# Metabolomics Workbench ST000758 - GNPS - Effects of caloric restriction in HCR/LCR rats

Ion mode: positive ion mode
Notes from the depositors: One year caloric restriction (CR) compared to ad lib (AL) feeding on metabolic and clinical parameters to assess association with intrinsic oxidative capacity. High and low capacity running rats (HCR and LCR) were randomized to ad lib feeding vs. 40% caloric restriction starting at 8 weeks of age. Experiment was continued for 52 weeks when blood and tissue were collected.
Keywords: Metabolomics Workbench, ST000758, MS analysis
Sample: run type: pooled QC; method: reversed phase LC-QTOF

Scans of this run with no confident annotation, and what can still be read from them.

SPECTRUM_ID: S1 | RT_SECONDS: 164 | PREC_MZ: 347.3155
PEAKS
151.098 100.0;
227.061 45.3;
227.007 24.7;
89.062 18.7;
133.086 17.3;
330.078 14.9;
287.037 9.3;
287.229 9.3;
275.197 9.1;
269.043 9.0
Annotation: Tentative composition C20H43O4+.

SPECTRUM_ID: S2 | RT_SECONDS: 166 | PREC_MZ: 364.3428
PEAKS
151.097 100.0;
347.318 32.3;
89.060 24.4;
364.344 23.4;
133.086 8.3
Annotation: Mass differences fit NH3 to 347.318. Tentatively 2-[2-(2-tetradecoxyethoxy)ethoxy]ethanol, CCCCCCCCCCCCCCOCCOCCOCCO or a related isomer (C20H42O4, [M+NH4]+). (p = 0.59).
Possible structures for C20H42O4 [M+NH4]+ (probability): 2-[2-(2-tetradecoxyethoxy)ethoxy]ethanol, CCCCCCCCCCCCCCOCCOCCOCCO 59%; not listed 41%

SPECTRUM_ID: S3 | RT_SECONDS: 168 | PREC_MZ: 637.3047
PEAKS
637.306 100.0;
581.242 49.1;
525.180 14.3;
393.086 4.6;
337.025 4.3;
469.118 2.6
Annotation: Mass differences fit C4H8 to 581.242. Tentative composition C33H51O8P2+. Another ion of the same compound would help confirm this. (p = 0.74)

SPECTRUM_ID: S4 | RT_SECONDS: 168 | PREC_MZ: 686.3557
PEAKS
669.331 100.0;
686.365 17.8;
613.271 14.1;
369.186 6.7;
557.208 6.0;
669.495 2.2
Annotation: Mass differences fit NH3 to 669.331. Candidate ion formulas, none certain: C41H47F3N3O3+, score 0.10.

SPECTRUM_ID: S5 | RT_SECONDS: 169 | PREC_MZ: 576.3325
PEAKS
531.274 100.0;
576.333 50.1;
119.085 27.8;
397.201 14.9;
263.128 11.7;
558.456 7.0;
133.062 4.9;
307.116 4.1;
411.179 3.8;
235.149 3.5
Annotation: Mass differences fit C2H7N to 531.274. By mass alone: 119.085 C9H11+.

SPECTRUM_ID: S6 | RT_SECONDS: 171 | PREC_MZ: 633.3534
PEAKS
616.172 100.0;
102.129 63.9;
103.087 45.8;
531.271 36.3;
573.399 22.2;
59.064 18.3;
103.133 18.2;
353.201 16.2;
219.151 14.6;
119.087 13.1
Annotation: By mass alone: 119.087 C9H11+, 103.087 C4H11N2O+, 102.129 C6H16N+.

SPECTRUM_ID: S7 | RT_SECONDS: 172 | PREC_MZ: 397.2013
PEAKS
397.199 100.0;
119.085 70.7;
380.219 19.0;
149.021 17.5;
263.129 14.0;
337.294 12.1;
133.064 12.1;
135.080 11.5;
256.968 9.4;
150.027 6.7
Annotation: Ion C24H29O5+, likely [M+H]+ of C24H28O5; structure open. This scan alone may not settle the call. (p = 0.72)

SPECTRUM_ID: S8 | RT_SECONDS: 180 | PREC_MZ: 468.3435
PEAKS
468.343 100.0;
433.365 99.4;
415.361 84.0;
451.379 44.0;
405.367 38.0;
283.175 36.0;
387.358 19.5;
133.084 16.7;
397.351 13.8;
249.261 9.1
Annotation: Tentative composition C23H51NO6P+. This scan alone may not settle the call. Some main peaks are unassigned, so the spectrum may be mixed.

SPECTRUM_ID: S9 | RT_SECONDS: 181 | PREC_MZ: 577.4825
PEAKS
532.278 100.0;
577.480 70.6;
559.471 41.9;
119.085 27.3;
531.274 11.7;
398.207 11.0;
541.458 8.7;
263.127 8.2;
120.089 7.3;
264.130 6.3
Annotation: Mass differences fit H2O to 559.471. Tentative composition C36H65O5+. Another ion of the same compound would help confirm this.

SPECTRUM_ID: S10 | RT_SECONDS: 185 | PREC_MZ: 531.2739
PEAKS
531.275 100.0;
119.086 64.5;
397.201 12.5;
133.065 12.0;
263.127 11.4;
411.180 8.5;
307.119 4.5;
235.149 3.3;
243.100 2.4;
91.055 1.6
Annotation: Tentative composition C33H39O6+. Another ion of the same compound would help confirm this. (p = 0.72)

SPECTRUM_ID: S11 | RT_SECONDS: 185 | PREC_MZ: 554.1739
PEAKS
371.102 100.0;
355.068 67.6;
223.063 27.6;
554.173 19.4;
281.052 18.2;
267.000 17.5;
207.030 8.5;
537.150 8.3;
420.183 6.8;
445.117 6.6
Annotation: No confident match or formula.

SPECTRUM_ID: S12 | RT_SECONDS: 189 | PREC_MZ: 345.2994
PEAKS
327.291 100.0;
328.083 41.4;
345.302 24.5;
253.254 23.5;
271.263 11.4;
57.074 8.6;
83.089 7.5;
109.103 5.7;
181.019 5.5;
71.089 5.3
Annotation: Tentative composition C20H41O4+. This scan alone may not settle the call. (p = 0.73)

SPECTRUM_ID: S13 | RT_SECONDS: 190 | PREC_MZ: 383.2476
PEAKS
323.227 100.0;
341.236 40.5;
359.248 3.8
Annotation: Mass differences fit C2H2O to 341.236, C2H4O2 to 323.227.

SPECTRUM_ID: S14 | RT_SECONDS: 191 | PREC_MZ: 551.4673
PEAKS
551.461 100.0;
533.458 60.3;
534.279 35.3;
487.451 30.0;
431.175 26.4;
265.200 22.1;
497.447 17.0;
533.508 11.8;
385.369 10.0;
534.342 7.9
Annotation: Mass differences fit H2O to 533.458, CH2O2 + H2O to 487.451.

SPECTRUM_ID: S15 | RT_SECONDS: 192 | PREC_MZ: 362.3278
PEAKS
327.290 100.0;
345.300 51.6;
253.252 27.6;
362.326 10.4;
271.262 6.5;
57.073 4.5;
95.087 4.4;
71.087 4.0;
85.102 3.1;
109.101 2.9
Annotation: Mass differences fit H2O + NH3 to 327.290. Likely the lipid MG 17:0 (C20H40O4, [M+NH4]+). (p = 0.83)

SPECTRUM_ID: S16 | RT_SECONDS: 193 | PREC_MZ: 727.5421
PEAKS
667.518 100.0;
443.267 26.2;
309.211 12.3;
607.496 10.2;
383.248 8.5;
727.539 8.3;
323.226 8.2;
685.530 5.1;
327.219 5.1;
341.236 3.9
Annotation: Candidate ion formulas, none certain: C38H81O8P2+, score 0.11.

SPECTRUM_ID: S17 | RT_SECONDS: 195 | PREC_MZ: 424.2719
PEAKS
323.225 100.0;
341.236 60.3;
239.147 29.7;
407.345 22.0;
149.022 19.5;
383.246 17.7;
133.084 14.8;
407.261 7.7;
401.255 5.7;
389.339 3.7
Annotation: No confident match or formula.

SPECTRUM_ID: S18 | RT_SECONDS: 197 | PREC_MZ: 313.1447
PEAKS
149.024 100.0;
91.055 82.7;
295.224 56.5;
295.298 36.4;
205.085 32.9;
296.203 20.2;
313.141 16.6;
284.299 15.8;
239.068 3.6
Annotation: Likely Benzyl butyl phthalate, CCCCOC(=O)c1ccccc1C(=O)OCc1ccccc1 or a close isomer (C19H20O4, [M+H]+). (p = 0.77).
Possible structures for C19H20O4 [M+H]+ (probability): Benzyl butyl phthalate, CCCCOC(=O)c1ccccc1C(=O)OCc1ccccc1 43%; not listed 57%

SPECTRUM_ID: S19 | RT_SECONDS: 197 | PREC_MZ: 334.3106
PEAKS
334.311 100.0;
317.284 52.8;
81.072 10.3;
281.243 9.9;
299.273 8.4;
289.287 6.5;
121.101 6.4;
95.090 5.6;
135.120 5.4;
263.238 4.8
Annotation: Mass differences fit NH3 to 317.284, H2O + NH3 to 299.273. Composition C22H40NO+; not identified further. This scan alone may not settle the call. (p = 0.94)

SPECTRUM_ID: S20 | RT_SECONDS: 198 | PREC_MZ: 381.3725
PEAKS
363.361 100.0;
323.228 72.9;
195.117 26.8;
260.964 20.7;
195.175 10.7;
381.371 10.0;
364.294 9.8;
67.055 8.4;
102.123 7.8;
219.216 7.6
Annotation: Mass differences fit H2O to 363.361. Tentative composition C25H49O2+.

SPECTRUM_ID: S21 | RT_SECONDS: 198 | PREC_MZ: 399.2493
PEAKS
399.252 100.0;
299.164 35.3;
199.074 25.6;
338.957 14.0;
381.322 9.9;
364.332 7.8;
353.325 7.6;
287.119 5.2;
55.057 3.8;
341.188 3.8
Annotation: Tentative composition C18H40O7P+.

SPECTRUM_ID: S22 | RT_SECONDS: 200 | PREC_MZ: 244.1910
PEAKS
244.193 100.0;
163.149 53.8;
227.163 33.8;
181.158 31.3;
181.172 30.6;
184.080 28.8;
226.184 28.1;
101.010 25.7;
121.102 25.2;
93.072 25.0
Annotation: No confident match or formula.

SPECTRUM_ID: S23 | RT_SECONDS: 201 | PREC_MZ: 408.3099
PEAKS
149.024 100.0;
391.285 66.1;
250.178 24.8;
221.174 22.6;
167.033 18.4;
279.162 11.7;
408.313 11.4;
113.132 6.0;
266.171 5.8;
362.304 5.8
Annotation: Mass differences fit NH3 to 391.285. Ion C24H42NO4+, likely [M+NH4]+ of C24H38O4; structure open. Class: Benzene and substituted derivatives. (p = 0.87).
Possible structures for C24H38O4 [M+NH4]+ (probability): Bis(2-ethylhexyl) terephthalate, CCCCC(CC)COC(=O)c1ccc(C(=O)OCC(CC)CCCC)cc1 30%; bis(2-ethylhexyl) benzene-1,3-dicarboxylate, CCCCC(CC)COC(=O)c1cccc(C(=O)OCC(CC)CCCC)c1 9%; dioctyl benzene-1,4-dicarboxylate, CCCCCCCCOC(=O)c1ccc(C(=O)OCCCCCCCC)cc1 6%; bis(6-methylheptyl) benzene-1,3-dicarboxylate, CC(C)CCCCCOC(=O)c1cccc(C(=O)OCCCCCC(C)C)c1 4%; dioctyl benzene-1,3-dicarboxylate, CCCCCCCCOC(=O)c1cccc(C(=O)OCCCCCCCC)c1 4%; not listed 47%

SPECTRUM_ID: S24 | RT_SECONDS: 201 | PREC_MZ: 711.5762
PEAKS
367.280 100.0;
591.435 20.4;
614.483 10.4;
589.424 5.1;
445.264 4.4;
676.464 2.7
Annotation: Tentatively the lipid MG 17:0 (C20H40O4, [2M+Na]+). Another ion of the same compound would help confirm this. (p = 0.58)

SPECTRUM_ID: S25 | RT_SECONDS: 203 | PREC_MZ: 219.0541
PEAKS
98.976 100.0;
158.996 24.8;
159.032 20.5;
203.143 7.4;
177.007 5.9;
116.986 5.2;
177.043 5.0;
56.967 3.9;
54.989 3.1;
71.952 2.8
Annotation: Likely metal adduct ion. (p = 0.60)

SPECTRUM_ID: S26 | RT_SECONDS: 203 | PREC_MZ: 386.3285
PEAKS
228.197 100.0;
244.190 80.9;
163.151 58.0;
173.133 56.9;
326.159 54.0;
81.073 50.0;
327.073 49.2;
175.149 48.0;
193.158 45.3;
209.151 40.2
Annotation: Tentative composition C22H44NO4+. This scan alone may not settle the call.

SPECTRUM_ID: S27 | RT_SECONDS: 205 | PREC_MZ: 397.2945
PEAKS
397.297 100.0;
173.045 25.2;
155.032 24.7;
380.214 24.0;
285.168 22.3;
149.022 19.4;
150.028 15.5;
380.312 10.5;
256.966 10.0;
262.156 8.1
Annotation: No confident match or formula.

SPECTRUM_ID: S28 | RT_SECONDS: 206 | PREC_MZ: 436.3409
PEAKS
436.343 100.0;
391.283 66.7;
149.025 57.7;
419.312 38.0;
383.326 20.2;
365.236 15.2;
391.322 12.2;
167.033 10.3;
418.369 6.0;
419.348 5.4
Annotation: Mass differences fit C2H7N to 391.283. Composition C26H46NO4+; not identified further. This scan alone may not settle the call.

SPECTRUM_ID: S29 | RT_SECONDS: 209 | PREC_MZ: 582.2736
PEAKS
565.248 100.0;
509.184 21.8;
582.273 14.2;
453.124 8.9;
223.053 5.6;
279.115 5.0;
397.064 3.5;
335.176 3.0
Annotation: Mass differences fit NH3 to 565.248. Tentative composition C29H46NO7P2+. (p = 0.59)

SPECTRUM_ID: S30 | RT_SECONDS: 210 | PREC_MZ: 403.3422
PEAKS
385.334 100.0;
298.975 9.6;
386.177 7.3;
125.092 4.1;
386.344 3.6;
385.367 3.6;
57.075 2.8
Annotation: Ion C23H47O5+, likely [M+H]+ of C23H46O5; structure open. This scan alone may not settle the call. (p = 0.90).
Possible structures for C23H46O5 [M+H]+ (probability): [3-hydroxy-2,2-bis(hydroxymethyl)propyl] octadecanoate, CCCCCCCCCCCCCCCCCC(=O)OCC(CO)(CO)CO 18%; CC(CCC(C(=O)OCC(CO)(CO)CO)C(C)CC(C)(C)C)CC(C)(C)C 5%; not listed 77%

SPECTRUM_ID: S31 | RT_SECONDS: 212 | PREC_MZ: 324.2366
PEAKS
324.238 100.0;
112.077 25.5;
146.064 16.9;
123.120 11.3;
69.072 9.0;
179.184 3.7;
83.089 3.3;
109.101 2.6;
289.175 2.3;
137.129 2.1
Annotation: By mass alone: 109.101 C8H13+.

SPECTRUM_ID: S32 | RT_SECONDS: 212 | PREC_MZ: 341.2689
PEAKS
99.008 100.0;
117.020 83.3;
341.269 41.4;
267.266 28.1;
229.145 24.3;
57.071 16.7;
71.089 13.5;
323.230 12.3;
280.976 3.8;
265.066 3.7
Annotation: Tentative composition C20H37O4+. Another ion of the same compound would help confirm this.

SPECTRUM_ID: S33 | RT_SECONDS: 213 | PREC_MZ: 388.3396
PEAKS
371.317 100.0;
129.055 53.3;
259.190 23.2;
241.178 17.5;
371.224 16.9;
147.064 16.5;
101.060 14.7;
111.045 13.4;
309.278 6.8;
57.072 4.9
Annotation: Likely Di(2-ethylhexyl) adipate, CCCCC(CC)COC(=O)CCCCC(=O)OCC(CC)CCCC (C22H42O4, [M+NH4]+). (p = 0.83).
Possible structures for C22H42O4 [M+NH4]+ (probability): Di(2-ethylhexyl) adipate, CCCCC(CC)COC(=O)CCCCC(=O)OCC(CC)CCCC 83%; Dioctyl adipate, CCCCCCCCOC(=O)CCCCC(=O)OCCCCCCCC 7%; not listed 10%

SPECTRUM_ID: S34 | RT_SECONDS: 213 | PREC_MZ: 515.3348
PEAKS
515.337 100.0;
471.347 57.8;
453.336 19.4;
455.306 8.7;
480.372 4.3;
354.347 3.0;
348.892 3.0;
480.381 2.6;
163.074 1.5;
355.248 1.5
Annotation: Mass differences fit CO2 to 471.347. Tentative composition C29H48NaO6+. (p = 0.68)
